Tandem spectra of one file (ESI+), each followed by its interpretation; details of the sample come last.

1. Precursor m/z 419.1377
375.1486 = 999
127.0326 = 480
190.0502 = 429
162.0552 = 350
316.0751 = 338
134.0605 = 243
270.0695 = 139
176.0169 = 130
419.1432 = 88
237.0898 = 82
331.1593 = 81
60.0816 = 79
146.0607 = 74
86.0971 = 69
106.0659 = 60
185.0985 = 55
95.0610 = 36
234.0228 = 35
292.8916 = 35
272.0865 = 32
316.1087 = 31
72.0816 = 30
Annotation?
Ranked ion formulas (unconfirmed): C19H23N4O5S+, score 0.59. The first would be C19H22N4O5S as [M+H]+. Assuming C19H23N4O5S+: peaks explained: 375.1486 C18H23N4O3S+, 331.1593 C17H23N4OS+, 316.0751 C15H14N3O3S+, 270.0695 C14H12N3OS+, 190.0502 C10H8NO3+, 176.0169 C9H6NOS+, 162.0552 C9H8NO2+, 146.0607 C9H8NO+, 134.0605 C8H8NO+, 127.0326 C5H7N2S+, 106.0659 C7H8N+, 86.0971 C5H12N+, 60.0816 C3H10N+. It comes off at 0.6 min.

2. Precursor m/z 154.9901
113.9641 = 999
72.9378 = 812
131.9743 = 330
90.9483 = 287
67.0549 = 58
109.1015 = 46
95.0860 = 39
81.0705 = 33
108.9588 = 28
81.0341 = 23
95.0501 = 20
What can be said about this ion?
Reads as inorganic or metal-containing ion. It comes off at 0.6 min.

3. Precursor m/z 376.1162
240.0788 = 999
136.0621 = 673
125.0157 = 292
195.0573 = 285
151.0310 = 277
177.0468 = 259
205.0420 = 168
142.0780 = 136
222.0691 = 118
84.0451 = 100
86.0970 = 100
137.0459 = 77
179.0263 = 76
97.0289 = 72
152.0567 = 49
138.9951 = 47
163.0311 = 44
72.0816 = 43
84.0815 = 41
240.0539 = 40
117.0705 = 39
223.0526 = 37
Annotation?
Low-mass fragments fit 97.0289 C5H5O2+, 86.0970 C5H12N+, 84.0451 C4H6NO+. It comes off at 0.6 min.

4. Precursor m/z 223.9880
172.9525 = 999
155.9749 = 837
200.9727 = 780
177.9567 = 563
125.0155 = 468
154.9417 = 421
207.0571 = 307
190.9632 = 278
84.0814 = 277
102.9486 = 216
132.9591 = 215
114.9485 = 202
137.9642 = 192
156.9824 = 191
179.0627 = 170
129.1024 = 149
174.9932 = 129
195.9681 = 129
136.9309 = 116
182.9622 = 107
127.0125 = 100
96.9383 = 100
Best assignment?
Reads as inorganic or metal-containing ion. It comes off at 0.6 min.

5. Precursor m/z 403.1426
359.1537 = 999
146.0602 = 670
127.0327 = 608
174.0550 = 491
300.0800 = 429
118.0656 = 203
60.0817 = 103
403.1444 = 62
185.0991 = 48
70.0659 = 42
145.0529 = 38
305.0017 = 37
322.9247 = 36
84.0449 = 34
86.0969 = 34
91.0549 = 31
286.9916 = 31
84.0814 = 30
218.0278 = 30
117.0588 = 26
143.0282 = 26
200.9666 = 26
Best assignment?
Mass differences fit CO2 to 359.1537. Ranked ion formulas (unconfirmed): C19H23N4O4S+, score 0.68. The first would be C19H22N4O4S as [M+H]+. Assuming C19H23N4O4S+: fragments: 359.1537 C18H23N4O2S+, 300.0800 C15H14N3O2S+, 174.0550 C10H8NO2+, 146.0602 C9H8NO+, 127.0327 C5H7N2S+, 118.0656 C8H8N+, 70.0659 C4H8N+, 60.0817 C3H10N+. It comes off at 0.6 min.

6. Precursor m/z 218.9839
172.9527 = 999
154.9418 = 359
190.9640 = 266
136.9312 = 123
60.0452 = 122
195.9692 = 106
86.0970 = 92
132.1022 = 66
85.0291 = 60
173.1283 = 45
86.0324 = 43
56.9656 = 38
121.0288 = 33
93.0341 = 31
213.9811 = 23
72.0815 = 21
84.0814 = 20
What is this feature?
Reads as inorganic or metal-containing ion. It comes off at 0.6 min.

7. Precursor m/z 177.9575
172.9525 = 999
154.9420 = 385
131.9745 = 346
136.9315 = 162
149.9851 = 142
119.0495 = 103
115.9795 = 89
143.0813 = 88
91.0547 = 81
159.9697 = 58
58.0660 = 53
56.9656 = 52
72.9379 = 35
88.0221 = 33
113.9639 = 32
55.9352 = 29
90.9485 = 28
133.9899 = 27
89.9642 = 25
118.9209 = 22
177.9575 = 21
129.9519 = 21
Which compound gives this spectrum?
Reads as inorganic or metal-containing ion. It comes off at 0.6 min.

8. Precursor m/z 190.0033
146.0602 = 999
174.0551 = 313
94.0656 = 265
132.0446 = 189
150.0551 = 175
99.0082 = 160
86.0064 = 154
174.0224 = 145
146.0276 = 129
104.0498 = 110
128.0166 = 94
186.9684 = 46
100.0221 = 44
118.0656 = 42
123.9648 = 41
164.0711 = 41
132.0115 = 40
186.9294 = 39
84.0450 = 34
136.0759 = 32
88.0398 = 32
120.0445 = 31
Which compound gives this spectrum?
Reads as inorganic or metal-containing ion. This scan alone may not settle the call. It comes off at 0.6 min.

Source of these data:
Organism or sample type: Mus musculus
MS platform: Q Exactive Plus
Treatment: influenza A virus infection
Method: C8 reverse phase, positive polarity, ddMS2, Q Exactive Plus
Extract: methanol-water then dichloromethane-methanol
Material: lung tissue
Health: influenza
Latitude and longitude as deposited: 35.19 N, 97.44 W
Study: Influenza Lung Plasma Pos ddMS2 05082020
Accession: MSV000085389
